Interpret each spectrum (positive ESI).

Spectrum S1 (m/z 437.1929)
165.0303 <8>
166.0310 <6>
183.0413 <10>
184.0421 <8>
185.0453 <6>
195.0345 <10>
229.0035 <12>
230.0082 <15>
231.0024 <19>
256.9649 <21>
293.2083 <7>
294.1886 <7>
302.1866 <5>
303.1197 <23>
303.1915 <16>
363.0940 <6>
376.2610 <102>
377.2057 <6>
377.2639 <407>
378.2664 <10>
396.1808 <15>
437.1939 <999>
Best ion formula, uncertain: C24H30NaO6+. Retention 0.7 min.

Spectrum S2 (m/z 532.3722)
104.1073 <104> C5H14NO+
195.0311 <8>
473.2986 <394> C23H47NaO6P+
473.3262 <143>
532.3717 <999> C26H56NNaO6P+ (precursor)
C26H56NNaO6P+; most likely C26H56NO6P as [M+Na]+. No structure assigned. Estimated probability 0.78. Retention 2.9 min.

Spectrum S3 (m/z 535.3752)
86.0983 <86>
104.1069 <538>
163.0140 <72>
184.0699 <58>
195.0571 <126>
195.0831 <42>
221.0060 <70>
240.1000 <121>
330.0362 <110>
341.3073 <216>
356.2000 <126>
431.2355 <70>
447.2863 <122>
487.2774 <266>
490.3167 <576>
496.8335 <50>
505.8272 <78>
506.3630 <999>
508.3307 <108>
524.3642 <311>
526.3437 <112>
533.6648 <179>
Precursor loses C2H7N to 490.3167. Low-mass fragments fit 104.1069 C5H14NO+. Formula candidates: C30H51N2O6+ (49% of fragment height). Retention 2.4 min.

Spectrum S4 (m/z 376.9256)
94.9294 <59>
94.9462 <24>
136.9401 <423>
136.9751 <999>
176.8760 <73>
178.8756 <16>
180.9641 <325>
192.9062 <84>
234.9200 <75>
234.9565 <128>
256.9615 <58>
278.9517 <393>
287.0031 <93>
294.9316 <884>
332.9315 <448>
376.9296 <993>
Reads as inorganic or metal-containing ion. Estimated probability 0.80. Retention 0.5 min.

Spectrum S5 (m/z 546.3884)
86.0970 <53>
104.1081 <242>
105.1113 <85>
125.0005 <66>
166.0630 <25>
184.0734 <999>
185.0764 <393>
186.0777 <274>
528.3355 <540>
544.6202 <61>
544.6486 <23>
Low-mass fragments fit 104.1081 C5H14NO+, 86.0970 C5H12N+. Retention 1.3 min.

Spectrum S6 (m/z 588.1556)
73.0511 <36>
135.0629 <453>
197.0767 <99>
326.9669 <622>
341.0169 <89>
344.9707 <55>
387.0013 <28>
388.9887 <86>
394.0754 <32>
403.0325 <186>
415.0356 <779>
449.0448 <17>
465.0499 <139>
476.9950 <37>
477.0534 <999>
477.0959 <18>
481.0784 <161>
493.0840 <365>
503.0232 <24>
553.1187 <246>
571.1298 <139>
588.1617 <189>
Precursor loses NH3 to 571.1298, H2O + NH3 to 553.1187. Retention 3.8 min.

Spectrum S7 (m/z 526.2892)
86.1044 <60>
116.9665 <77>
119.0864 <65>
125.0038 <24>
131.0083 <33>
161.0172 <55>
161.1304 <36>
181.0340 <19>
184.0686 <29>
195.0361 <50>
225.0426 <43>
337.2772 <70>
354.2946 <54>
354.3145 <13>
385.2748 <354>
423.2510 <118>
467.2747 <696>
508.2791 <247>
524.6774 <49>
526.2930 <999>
Precursor loses H2O to 508.2791. Low-mass fragments fit 119.0864 C9H11+. Retention 1.4 min.

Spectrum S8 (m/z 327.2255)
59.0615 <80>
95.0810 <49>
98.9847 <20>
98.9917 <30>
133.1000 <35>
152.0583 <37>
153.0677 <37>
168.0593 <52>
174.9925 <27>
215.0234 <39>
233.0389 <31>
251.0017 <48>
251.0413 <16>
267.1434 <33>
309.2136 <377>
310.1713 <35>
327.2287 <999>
Precursor loses H2O to 309.2136. Low-mass fragments fit 59.0615 C2H7N2+. Retention 2.6 min.

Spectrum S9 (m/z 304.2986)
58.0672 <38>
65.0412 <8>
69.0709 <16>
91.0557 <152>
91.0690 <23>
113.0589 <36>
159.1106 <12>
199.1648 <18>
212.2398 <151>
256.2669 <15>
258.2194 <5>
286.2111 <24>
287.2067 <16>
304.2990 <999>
Ion formula C21H38N+; adduct and structure open. This scan alone may not settle the call. Retention 1.0 min.

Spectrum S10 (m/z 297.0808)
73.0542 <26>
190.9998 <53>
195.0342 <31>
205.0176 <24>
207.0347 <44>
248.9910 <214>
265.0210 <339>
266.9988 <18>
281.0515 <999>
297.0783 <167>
Reads as siloxane background ion. Estimated probability 0.95. Retention 2.1 min.

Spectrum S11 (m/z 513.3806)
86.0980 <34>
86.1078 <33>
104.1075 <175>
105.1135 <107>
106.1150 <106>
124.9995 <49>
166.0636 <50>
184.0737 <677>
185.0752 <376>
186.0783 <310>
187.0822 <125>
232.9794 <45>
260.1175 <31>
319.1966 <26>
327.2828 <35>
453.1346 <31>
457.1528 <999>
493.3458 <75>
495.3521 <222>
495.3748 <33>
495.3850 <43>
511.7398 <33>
Low-mass fragments fit 105.1135 C3H13N4+, 104.1075 C5H14NO+. Retention 2.0 min.

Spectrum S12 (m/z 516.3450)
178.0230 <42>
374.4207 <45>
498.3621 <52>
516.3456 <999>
Ion formula C29H51KNO4+; adduct and structure open. Another ion of the same compound would help confirm this. Retention 3.4 min.

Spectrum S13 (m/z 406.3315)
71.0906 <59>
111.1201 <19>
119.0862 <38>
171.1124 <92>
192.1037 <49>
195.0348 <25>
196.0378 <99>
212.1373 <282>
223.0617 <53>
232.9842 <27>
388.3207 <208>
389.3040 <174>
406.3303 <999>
Best ion formula, uncertain: C25H44NO3+. Retention 3.0 min.

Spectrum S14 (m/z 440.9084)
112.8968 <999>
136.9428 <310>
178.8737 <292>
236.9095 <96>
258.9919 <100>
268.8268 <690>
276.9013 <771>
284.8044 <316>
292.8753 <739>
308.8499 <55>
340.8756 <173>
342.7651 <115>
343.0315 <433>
Reads as inorganic or metal-containing ion. Estimated probability 0.80. Retention 0.4 min.

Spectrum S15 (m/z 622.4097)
124.9986 <6>
166.0630 <5>
184.0731 <245> C5H15NO4P+
447.2119 <5>
458.2109 <14>
503.2317 <18>
506.2779 <17>
562.2967 <5>
604.0316 <17>
612.3851 <6>
620.4033 <14>
622.4119 <999> C31H61NO9P+ (precursor)
C31H61NO9P+; most likely C31H60NO9P as [M+H]+. No structure assigned. This scan alone may not settle the call. Estimated probability 0.70. Retention 1.9 min.

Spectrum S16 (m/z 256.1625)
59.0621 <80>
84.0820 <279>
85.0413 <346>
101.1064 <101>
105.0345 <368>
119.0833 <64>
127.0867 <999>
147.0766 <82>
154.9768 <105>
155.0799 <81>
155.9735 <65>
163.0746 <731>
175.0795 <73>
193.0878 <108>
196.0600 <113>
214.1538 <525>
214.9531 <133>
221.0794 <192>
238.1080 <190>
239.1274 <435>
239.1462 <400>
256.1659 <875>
Low-mass fragments fit 101.1064 C5H13N2+. Retention 0.3 min.

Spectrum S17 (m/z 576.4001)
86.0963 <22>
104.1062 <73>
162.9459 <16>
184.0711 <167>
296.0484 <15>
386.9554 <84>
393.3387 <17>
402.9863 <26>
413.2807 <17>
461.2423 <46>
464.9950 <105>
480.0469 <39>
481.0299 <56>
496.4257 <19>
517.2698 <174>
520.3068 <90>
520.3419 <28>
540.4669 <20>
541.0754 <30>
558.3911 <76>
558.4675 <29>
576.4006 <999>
Best ion formula, uncertain: C30H59NO7P+. This scan alone may not settle the call. Retention 2.8 min.

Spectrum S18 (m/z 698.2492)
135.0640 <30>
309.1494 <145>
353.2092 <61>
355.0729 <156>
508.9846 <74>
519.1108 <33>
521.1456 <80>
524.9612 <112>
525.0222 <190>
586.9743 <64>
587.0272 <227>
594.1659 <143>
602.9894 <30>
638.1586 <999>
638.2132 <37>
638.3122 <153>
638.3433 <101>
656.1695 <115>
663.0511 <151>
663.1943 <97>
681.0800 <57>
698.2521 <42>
Best ion formula, uncertain: C26H45NNaO19+. Some main peaks are unassigned, so the spectrum may be mixed. Retention 3.4 min.

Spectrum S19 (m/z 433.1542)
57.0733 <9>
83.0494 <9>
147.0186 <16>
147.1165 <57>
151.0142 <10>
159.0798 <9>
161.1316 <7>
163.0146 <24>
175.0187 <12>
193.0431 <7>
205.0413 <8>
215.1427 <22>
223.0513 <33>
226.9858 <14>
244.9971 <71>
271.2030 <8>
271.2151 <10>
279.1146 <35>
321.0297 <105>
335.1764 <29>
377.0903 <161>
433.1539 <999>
Precursor loses C4H8 to 377.0903, H3PO4 to 335.1764. Low-mass fragments fit 147.1165 C11H15+. Formula candidates: C20H25N4O5S+ (88% of fragment height). Retention 2.1 min.

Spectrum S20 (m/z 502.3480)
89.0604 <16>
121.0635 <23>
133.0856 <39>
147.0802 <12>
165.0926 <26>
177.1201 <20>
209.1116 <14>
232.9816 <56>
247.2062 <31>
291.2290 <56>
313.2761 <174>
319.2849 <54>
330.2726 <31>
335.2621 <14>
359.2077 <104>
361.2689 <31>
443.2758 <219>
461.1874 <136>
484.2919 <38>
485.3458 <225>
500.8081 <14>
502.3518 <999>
Precursor loses C3H9N to 443.2758. Low-mass fragments fit 89.0604 C4H9O2+. Retention 1.5 min.

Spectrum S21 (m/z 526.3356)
86.0984 <31>
125.0001 <47> C2H6O4P+
166.0628 <12>
184.0734 <999> C5H15NO4P+
185.0765 <430>
186.0772 <321>
507.3751 <10>
508.3691 <75>
524.7265 <16>
Best ion formula, uncertain: C25H53NO6PS+. Estimated probability 0.61. Retention 2.2 min.

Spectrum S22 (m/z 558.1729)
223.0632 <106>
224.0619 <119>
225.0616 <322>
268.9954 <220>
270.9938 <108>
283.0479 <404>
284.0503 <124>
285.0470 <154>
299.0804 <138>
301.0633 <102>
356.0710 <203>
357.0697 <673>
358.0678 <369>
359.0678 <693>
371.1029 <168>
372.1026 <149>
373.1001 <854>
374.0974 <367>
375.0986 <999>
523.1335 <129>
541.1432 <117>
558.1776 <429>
Precursor loses H2O + NH3 to 523.1335. Formula candidates: C27H32N3O6S2+ (100% of fragment height). Retention 3.0 min.

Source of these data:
Source: Rattus norvegicus
Method: QTOF positive mode
Material: plasma
Project: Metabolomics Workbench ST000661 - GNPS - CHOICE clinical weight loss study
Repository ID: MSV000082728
